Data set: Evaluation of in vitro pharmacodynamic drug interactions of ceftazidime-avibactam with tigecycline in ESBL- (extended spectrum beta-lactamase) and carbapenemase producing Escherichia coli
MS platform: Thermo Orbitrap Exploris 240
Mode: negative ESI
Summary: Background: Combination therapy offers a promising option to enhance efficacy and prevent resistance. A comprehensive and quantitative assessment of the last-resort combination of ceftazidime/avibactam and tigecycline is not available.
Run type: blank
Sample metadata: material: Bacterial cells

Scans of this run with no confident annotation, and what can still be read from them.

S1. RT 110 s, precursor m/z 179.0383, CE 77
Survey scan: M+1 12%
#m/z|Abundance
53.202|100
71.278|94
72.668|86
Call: Ion formula probably C6H11O4S-. This ion alone may not settle the call. Much of the strong signal is not assigned to this ion.

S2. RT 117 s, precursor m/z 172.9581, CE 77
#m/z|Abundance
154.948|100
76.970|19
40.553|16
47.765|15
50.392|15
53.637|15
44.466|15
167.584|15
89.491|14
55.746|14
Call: Ion formula probably C2H5O5S2-. A better scan would help confirm this. The spectrum may be mixed.

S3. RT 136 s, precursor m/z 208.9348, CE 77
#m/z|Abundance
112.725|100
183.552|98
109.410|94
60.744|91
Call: Ion formula probably C2H6ClO5S2-. This ion alone may not settle the call. Much of the strong signal is not assigned to this ion.

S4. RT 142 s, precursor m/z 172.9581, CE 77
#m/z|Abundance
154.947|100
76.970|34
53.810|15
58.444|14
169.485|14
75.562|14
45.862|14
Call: Ion formula probably C2H5O5S2-. A better scan would help confirm this. (p = 0.71) The spectrum may be mixed.

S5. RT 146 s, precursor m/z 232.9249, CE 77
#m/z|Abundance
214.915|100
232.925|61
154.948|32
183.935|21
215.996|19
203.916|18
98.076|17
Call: Likely inorganic or metal-containing ion. (p = 0.65)

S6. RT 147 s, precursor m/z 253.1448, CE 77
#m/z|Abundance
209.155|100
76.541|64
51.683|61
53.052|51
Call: Ion formula probably C14H21O4-. A better scan would help confirm this. The spectrum may be mixed.

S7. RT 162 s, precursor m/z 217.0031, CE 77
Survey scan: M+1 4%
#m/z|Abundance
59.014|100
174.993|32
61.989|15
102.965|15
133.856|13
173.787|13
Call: Tentative formulas, best first: C4H11O6P2- (51% of fragment height); C5H5N4O4S- (64% of fragment height). Losses from the precursor: C2H2O to 174.993.

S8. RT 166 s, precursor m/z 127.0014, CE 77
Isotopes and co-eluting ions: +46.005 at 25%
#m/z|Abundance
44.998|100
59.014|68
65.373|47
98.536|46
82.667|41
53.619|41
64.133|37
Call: Likely salt cluster ion: C3H4O4Na-. (p = 0.97)
